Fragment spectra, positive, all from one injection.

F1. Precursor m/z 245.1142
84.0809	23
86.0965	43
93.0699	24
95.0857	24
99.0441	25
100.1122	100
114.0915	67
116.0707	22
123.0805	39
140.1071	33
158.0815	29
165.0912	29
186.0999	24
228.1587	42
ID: Precursor loses C5H7NO3 to 116.0707. Small ions: 165.0912 C10H13O2+, 158.0815 C7H12NO3+, 140.1071 C8H14NO+, 123.0805 C8H11O+, 116.0707 C5H10NO2+, 114.0915 C6H12NO+, 100.1122 C6H14N+, 99.0441 C5H7O2+, 95.0857 C7H11+, 93.0699 C7H9+, 86.0965 C5H12N+, 84.0809 C5H10N+. Possible markers: 86.0965 (leucine or isoleucine immonium), 84.0809 (lysine or pipecolate immonium). No formula scored well. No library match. Elutes at 38 s.

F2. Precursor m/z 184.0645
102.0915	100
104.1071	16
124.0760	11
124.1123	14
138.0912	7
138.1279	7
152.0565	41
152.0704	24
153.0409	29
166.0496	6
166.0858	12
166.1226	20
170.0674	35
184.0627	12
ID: Precursor loses SO3 to 104.1071. Small ions: 138.0912 C8H12NO+, 104.1071 C5H14NO+, 102.0915 C5H12NO+. Possible markers: 104.1071 (choline). No formula scored well. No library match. Elutes at 39 s.

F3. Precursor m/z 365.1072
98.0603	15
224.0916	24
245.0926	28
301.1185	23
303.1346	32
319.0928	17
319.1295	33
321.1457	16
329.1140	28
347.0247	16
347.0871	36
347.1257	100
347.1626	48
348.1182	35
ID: Small ions: 98.0603 C5H8NO+. No formula scored well. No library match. Elutes at 39 s.

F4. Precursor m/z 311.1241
232.0975	5	C13H14NO3+ loss of CH5NO3
247.1086	8	C13H15N2O3+ loss of CH2O2 + H2O
248.0903	6
249.1251	7
251.1026	5	C12H15N2O4+ loss of C2H4O2
265.1185	12	C13H17N2O4+ loss of CH2O2
266.1051	7
275.1025	11	C14H15N2O4+ loss of 2 H2O
276.0874	6	C14H14NO5+ loss of H2O + NH3
293.0784	5
293.1136	38	C14H17N2O5+ loss of H2O
293.1494	8
294.1004	12
311.1253	100	precursor
ID: Likely formula C14H18N2O6 ([M+H]+, ion C14H19N2O6+). Elutes at 44 s.

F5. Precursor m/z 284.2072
87.0444	16	C4H7O2+
89.0599	68	C4H9O2+
99.0442	16	C5H7O2+
103.0391	62	C4H7O3+
103.0754	21	C5H11O2+
115.0393	13	C5H7O3+
133.0861	55	C6H13O3+
147.0656	11	C6H11O4+
203.1084	19
221.1022	25
239.1036	10
239.1494	100	C10H23O6+ loss of C2H7N
266.1049	14
267.0992	12
ID: Likely formula C12H26O6 ([M+NH4]+, ion C12H30NO6+). Elutes at 44 s.

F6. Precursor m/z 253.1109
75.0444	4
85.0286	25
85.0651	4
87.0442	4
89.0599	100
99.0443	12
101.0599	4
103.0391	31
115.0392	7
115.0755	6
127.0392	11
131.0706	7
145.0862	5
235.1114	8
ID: Small ions: 145.0862 C7H13O3+, 131.0706 C6H11O3+, 115.0755 C6H11O2+, 103.0391 C4H7O3+, 89.0599 C4H9O2+. Possible markers: 89.0599 (polyethylene glycol unit). Candidate ion formulas, none certain: C10H21O5S+ (score 0.27, explains 86%). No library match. Elutes at 45 s.

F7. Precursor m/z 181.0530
85.0286	32	C4H5O2+ loss of C2H8O2S
89.0235	15	C3H5O3+ loss of C3H8OS
89.0598	14	C4H9O2+ loss of C2H4O2S
117.0547	100	C5H9O3+ loss of CH4OS
121.1013	7
123.0804	8
135.0474	17	C5H11O2S+ loss of CH2O2
135.0806	8
139.0868	7
149.0268	11	C5H9O3S+ loss of CH4O
149.0710	7
153.0657	8
153.1024	6
163.0869	14
ID: Likely formula C6H12O4S ([M+H]+, ion C6H13O4S+). Elutes at 60 s.

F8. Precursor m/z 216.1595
93.0700	36	C7H9+
95.0493	23	C6H7O+
99.0441	19	C5H7O2+
107.0854	13	C8H11+
111.0805	37	C7H11O+
135.0804	19	C9H11O+ loss of C2H11NO2
139.0756	37	C8H11O2+ loss of C3H11NO
141.0547	40
153.0913	62	C9H13O2+ loss of C2H9NO
163.0753	32
170.0813	12
181.0861	100
198.1487	13	C11H20NO2+ loss of H2O
199.0969	54
ID: Tentative composition C11H22NO3+. Elutes at 151 s.

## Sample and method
Source given for the study: environmental samples
Instrument: Q Exactive
Study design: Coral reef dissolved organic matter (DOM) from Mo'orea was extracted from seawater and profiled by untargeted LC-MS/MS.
Method: Q Exactive LC-MS/MS, PPL extract
Material: seawater DOM (PPL extract)
Setting: coral reef, Mo'orea
Dataset: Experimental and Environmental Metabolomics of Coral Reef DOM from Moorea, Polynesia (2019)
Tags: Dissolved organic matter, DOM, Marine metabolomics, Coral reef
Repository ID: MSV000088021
